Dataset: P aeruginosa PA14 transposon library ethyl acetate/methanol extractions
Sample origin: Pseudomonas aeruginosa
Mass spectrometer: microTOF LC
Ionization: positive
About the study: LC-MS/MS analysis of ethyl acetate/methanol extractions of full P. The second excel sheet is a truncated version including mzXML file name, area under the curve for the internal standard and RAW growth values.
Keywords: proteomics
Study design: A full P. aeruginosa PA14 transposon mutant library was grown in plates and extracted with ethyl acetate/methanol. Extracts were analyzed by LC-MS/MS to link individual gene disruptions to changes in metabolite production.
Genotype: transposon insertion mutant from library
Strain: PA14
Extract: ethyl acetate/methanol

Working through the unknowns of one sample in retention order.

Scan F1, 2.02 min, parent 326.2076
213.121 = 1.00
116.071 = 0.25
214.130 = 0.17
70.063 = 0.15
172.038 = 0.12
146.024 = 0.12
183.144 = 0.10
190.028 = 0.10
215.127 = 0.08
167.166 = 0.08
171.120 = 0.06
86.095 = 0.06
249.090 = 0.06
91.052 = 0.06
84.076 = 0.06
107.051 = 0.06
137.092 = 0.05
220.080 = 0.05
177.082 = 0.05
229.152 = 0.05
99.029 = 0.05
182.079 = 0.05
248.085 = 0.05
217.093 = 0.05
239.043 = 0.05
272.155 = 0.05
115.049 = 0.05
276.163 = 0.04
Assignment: Fragment formulas: 172.038 C10H6NO2+, 116.071 C5H10NO2+, 70.063 C4H8N+. C16H28N3O4+; most likely C16H27N3O4 as [M+H]+. No structure assigned. Much of the strong signal is not assigned to this ion.

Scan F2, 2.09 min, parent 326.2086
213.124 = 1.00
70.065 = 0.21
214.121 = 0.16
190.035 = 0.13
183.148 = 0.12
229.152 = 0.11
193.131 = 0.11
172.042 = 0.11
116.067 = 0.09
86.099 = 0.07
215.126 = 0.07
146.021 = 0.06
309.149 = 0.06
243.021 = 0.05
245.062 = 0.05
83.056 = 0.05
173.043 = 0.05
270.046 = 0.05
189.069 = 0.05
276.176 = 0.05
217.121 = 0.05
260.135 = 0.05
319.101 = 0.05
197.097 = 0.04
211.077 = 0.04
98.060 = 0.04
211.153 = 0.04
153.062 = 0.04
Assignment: C16H28N3O4+; most likely C16H27N3O4 as [M+H]+. No structure assigned.
Possible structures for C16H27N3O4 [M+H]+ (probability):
Ile-Pro-Pro, CCC(C)C(N)C(=O)N1CCCC1C(=O)N1CCCC1C(=O)O 38%
Leu-Pro-Pro, CC(C)CC(N)C(=O)N1CCCC1C(=O)N1CCCC1C(=O)O 30%
other 32%

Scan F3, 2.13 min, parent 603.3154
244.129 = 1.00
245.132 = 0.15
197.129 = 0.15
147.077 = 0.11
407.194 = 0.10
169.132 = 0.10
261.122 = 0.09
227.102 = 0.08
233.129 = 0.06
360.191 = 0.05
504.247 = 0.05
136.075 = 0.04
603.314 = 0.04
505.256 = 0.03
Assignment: [M+H]+ of C29H42N6O8; probably CC(C)C(N)C(=O)N1CCCC1C(=O)NC(Cc1ccc(O)cc1)C(=O)N1CCCC1C(=O)NC(CCC(N)=O)C(=O)O or a near isomer. Class: Polypeptides.
Possible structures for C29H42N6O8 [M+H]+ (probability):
CC(C)C(N)C(=O)N1CCCC1C(=O)NC(Cc1ccc(O)cc1)C(=O)N1CCCC1C(=O)NC(CCC(N)=O)C(=O)O 78%
other 22%

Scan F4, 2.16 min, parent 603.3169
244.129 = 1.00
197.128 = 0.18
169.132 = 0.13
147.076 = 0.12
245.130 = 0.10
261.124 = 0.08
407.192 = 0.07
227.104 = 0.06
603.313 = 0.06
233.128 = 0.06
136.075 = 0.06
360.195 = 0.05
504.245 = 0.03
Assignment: Main product ions: 261.124 C14H17N2O3+, 244.129 C10H18N3O4+, 197.128 C10H17N2O2+, 147.076 C5H11N2O3+. [M+H]+ of C29H42N6O8; probably CC(C)C(N)C(=O)N1CCCC1C(=O)NC(Cc1ccc(O)cc1)C(=O)N1CCCC1C(=O)NC(CCC(N)=O)C(=O)O or a near isomer. Class: Polypeptides.
Possible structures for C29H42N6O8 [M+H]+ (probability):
CC(C)C(N)C(=O)N1CCCC1C(=O)NC(Cc1ccc(O)cc1)C(=O)N1CCCC1C(=O)NC(CCC(N)=O)C(=O)O 78%
other 22%

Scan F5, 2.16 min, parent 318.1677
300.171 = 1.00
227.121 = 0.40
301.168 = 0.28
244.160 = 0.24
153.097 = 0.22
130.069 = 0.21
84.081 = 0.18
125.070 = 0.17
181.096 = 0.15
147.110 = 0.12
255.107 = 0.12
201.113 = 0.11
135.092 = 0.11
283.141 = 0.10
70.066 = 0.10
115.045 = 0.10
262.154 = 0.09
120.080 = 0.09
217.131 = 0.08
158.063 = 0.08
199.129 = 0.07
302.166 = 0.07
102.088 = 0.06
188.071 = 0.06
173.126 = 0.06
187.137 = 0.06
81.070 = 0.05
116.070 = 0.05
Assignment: Tentative composition C18H24NO4+. A better scan would help confirm this. Much of the strong signal is not assigned to this ion.

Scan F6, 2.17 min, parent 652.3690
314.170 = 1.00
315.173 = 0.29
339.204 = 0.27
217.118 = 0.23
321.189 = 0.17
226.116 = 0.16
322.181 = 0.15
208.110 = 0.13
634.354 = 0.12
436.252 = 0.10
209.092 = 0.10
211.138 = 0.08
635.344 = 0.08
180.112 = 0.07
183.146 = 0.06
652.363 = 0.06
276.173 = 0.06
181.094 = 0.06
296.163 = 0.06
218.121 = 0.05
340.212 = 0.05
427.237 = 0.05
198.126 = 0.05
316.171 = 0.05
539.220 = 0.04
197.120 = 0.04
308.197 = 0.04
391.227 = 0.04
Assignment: Losses from the precursor: H2O to 634.354. C30H50N7O9+; most likely C30H49N7O9 as [M+H]+. No structure assigned. Class: Polypeptides. A better scan would help confirm this.
Possible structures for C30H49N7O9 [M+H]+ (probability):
CC(C)CC(NC(=O)C1CCCN1C(=O)C(N)CCC(N)=O)C(=O)N1CCCC1C(=O)N1CCCC1C(=O)NC(C(=O)O)C(C)O (in silico) 11%
other 89%

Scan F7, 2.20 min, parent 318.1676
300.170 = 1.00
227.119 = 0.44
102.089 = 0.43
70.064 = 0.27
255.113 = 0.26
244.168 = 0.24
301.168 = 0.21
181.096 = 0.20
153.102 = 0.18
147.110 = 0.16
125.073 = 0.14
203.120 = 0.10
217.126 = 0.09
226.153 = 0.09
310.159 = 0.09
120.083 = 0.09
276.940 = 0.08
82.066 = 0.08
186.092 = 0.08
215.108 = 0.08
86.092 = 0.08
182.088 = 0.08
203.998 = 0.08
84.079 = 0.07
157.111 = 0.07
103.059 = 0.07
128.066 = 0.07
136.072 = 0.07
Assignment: Losses from the precursor: C2H2O3 to 244.168. Tentative composition C13H24N3O6+. This spectrum alone may not be enough to confirm it. Much of the strong signal is not assigned to this ion.

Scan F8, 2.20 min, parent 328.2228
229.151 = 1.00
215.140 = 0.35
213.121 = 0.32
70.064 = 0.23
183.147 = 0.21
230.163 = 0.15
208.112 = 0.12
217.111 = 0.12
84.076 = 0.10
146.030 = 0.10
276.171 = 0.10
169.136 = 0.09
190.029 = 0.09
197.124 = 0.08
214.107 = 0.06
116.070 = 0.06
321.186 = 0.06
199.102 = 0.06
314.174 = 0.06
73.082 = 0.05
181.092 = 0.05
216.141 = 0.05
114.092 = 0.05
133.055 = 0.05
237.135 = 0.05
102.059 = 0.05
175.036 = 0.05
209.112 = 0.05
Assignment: Fragment formulas: 276.171 C15H22N3O2+, 230.163 C14H20N3+, 215.140 C10H19N2O3+, 213.121 C10H17N2O3+, 183.147 C10H19N2O+, 70.064 C4H8N+. C16H30N3O4+; most likely C16H29N3O4 as [M+H]+. No structure assigned.
Possible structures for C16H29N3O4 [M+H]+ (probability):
Diprotin B, CC(C)CC(NC(=O)C1CCCN1C(=O)C(N)C(C)C)C(=O)O 21%
CCC(C)C(NC(=O)C1CCCN1C(=O)C(N)C(C)C)C(=O)O 16%
Ile-Pro-Val, CCC(C)C(N)C(=O)N1CCCC1C(=O)NC(C(=O)O)C(C)C 5%
other 58%

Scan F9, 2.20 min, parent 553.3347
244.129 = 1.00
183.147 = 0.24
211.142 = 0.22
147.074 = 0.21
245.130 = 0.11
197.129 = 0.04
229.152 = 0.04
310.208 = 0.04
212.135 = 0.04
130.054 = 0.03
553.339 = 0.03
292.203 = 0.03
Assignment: Peaks explained: 310.208 C11H28N5O5+, 244.129 C10H18N3O4+, 229.152 C11H21N2O3+, 197.129 C10H17N2O2+. [M+H]+ of C26H44N6O7; a weak lead is CC(C)CC(N)C(=O)N1CCCC1C(=O)NC(C(=O)N1CCCC1C(=O)NC(CCC(N)=O)C(=O)O)C(C)C or something close to it.
Possible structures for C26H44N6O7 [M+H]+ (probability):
CC(C)CC(N)C(=O)N1CCCC1C(=O)NC(C(=O)N1CCCC1C(=O)NC(CCC(N)=O)C(=O)O)C(C)C 52%
CCC(C)C(N)C(=O)N1CCCC1C(=O)NC(C(=O)N1CCCC1C(=O)NC(CCC(N)=O)C(=O)O)C(C)C (in silico) 7%
other 41%

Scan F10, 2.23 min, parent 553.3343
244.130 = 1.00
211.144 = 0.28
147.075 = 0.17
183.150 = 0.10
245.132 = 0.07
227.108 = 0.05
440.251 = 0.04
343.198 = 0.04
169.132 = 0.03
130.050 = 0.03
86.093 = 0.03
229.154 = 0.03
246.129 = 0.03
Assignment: Assigned ions: 244.130 C10H18N3O4+, 211.144 C11H19N2O2+, 183.150 C10H19N2O+, 147.075 C5H11N2O3+. [M+H]+ of C26H44N6O7; a weak lead is CC(C)CC(N)C(=O)N1CCCC1C(=O)NC(C(=O)N1CCCC1C(=O)NC(CCC(N)=O)C(=O)O)C(C)C or something close to it.
Possible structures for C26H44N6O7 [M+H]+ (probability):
CC(C)CC(N)C(=O)N1CCCC1C(=O)NC(C(=O)N1CCCC1C(=O)NC(CCC(N)=O)C(=O)O)C(C)C 54%
CCC(C)C(N)C(=O)N1CCCC1C(=O)NC(C(=O)N1CCCC1C(=O)NC(CCC(N)=O)C(=O)O)C(C)C (in silico) 7%
other 39%

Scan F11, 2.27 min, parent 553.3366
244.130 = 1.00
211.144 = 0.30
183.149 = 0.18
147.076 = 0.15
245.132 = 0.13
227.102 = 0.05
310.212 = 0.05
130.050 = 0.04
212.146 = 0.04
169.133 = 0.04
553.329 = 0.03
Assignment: Peaks explained: 211.144 C11H19N2O2+, 183.149 C10H19N2O+, 147.076 C5H11N2O3+, 130.050 C5H8NO3+. [M+H]+ of C26H44N6O7; a weak lead is CC(C)CC(N)C(=O)N1CCCC1C(=O)NC(C(=O)N1CCCC1C(=O)NC(CCC(N)=O)C(=O)O)C(C)C or something close to it.
Possible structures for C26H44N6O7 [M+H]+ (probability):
CC(C)CC(N)C(=O)N1CCCC1C(=O)NC(C(=O)N1CCCC1C(=O)NC(CCC(N)=O)C(=O)O)C(C)C 54%
CCC(C)C(N)C(=O)N1CCCC1C(=O)NC(C(=O)N1CCCC1C(=O)NC(CCC(N)=O)C(=O)O)C(C)C (in silico) 7%
other 39%

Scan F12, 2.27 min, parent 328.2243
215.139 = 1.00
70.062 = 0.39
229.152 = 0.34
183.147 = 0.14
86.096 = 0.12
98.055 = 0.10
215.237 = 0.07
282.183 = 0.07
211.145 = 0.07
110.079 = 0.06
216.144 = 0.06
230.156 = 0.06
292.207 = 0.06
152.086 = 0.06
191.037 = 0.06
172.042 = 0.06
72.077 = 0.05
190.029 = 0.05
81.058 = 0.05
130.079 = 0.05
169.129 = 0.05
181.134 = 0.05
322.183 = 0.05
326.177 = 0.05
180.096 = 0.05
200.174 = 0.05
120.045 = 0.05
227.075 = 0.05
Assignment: [M+H]+ of C16H29N3O4; a weak lead is CCC(C)C(NC(=O)C1CCCN1C(=O)C(N)C(C)C)C(=O)O or something close to it.
Possible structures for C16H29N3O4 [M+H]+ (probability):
Ile-Pro-Val, CCC(C)C(N)C(=O)N1CCCC1C(=O)NC(C(=O)O)C(C)C 29%
Leu-Pro-Val, CC(C)CC(N)C(=O)N1CCCC1C(=O)NC(C(=O)O)C(C)C 10%
CCC(C)C(NC(=O)C1CCCN1C(=O)C(N)C(C)C)C(=O)O 3%
other 58%

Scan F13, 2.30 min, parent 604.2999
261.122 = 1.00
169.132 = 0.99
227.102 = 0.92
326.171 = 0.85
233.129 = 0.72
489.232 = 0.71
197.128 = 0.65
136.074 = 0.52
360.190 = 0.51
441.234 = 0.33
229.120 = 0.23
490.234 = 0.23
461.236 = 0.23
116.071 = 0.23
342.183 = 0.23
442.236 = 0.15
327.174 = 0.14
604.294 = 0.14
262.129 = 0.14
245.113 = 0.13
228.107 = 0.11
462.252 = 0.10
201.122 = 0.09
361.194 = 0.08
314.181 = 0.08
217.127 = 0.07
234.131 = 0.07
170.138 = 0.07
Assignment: C29H42N5O9+; most likely C29H41N5O9 as [M+H]+. No structure assigned. A better scan would help confirm this.
Possible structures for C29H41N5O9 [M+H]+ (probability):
beta-casochemotide-1, CC(C)C(NC(=O)C1CCCN1C(=O)C(N)Cc1ccc(O)cc1)C(=O)NC(CCC(=O)O)C(=O)N1CCCC1C(=O)O 19%
CC(C)C(NC(=O)C(CCC(=O)O)NC(=O)C1CCCN1C(=O)C(N)Cc1ccc(O)cc1)C(=O)N1CCCC1C(=O)O (in silico) 4%
other 77%

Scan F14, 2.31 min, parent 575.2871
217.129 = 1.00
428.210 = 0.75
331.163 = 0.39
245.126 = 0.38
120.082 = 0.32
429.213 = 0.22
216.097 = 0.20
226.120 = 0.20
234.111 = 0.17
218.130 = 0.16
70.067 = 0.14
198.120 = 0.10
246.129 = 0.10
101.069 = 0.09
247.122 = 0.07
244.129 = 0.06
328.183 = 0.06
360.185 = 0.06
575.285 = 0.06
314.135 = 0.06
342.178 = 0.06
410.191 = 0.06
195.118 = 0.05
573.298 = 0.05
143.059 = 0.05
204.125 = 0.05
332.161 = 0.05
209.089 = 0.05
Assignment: Tentative composition C27H39N6O8+. A better scan would help confirm this.
Possible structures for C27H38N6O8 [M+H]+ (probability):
NC(=O)CCC(NC(=O)C1CCCN1C(=O)C1CCCN1C(=O)C(N)Cc1ccccc1)C(=O)NC(CO)C(=O)O 48%
other 52%

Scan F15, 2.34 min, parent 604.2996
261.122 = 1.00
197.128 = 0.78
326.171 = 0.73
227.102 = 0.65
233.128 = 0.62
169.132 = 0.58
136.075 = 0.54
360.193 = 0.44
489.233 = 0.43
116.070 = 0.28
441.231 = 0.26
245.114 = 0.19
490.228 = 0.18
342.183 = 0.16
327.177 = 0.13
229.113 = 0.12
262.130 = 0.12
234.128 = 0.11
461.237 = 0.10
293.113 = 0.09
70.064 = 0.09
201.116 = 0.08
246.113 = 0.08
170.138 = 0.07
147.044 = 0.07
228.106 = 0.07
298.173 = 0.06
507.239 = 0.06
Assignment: Fragment formulas: 227.102 C10H15N2O4+, 197.128 C10H17N2O2+. [M+H]+ of C29H41N5O9; probably beta-casochemotide-1, CC(C)C(NC(=O)C1CCCN1C(=O)C(N)Cc1ccc(O)cc1)C(=O)NC(CCC(=O)O)C(=O)N1CCCC1C(=O)O or a near isomer. Class: Polypeptides.
Possible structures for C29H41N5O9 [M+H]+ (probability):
beta-casochemotide-1, CC(C)C(NC(=O)C1CCCN1C(=O)C(N)Cc1ccc(O)cc1)C(=O)NC(CCC(=O)O)C(=O)N1CCCC1C(=O)O 73%
other 27%

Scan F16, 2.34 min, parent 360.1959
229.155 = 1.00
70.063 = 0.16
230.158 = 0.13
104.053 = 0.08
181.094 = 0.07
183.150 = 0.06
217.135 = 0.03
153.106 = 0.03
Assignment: Main product ions: 229.155 C11H21N2O3+, 183.150 C10H19N2O+, 104.053 C4H10NS+. C16H30N3O4S+; most likely C16H29N3O4S as [M+H]+. No structure assigned.
Possible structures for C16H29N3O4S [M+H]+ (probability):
Met-Pro-Ile, CCC(C)C(NC(=O)C1CCCN1C(=O)C(N)CCSC)C(=O)O 26%
Met-Pro-Leu, CSCCC(N)C(=O)N1CCCC1C(=O)NC(CC(C)C)C(=O)O 21%
other 53%

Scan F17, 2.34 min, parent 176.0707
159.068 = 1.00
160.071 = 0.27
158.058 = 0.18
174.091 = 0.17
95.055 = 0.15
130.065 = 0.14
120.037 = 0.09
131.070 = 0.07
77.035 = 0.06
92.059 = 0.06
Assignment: Losses from the precursor: H2O to 158.058, CH2O2 to 130.065. C10H10NO2+; most likely C10H9NO2 as [M+H]+. No structure assigned. A better scan would help confirm this.
Possible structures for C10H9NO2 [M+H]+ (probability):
Cc1cc(O)c2ccccc2[n+]1[O-] (in silico) 11%
other 89%

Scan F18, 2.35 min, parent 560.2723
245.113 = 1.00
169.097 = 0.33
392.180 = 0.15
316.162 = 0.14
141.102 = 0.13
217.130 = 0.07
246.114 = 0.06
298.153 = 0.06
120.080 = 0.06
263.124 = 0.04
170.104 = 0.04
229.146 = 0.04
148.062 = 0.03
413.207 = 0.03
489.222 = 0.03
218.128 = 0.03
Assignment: Assigned ions: 245.113 C10H17N2O5+, 169.097 C8H13N2O2+, 141.102 C7H13N2O+. [M+H]+ of C27H37N5O8; probably CC(N)C(=O)N1CCCC1C(=O)NC(Cc1ccccc1)C(=O)N1CCCC1C(=O)NC(CCC(=O)O)C(=O)O or a near isomer. Class: Polypeptides.
Possible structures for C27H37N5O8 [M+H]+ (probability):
CC(N)C(=O)N1CCCC1C(=O)NC(Cc1ccccc1)C(=O)N1CCCC1C(=O)NC(CCC(=O)O)C(=O)O 75%
other 25%

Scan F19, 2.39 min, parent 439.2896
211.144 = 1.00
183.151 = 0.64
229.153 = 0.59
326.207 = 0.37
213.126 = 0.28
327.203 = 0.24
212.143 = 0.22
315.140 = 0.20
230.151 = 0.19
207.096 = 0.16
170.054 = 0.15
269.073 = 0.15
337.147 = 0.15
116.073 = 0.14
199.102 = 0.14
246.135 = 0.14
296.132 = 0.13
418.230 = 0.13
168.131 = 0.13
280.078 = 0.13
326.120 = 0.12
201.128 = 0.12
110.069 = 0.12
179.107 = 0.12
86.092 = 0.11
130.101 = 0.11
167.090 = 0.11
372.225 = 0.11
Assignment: C22H39N4O5+; most likely C22H38N4O5 as [M+H]+. No structure assigned. Class: Polypeptides. A better scan would help confirm this.
Possible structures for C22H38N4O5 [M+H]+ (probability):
CCC(C)C(N)C(=O)N1CCCC1C(=O)NC(CC(C)C)C(=O)N1CCCC1C(=O)O (in silico) 6%
CC(C)CC(N)C(=O)N1CCCC1C(=O)NC(CC(C)C)C(=O)N1CCCC1C(=O)O (in silico) 5%
CCC(C)C(NC(=O)C1CCCN1C(=O)C(N)CC(C)C)C(=O)N1CCCC1C(=O)O (in silico) 3%
other 86%
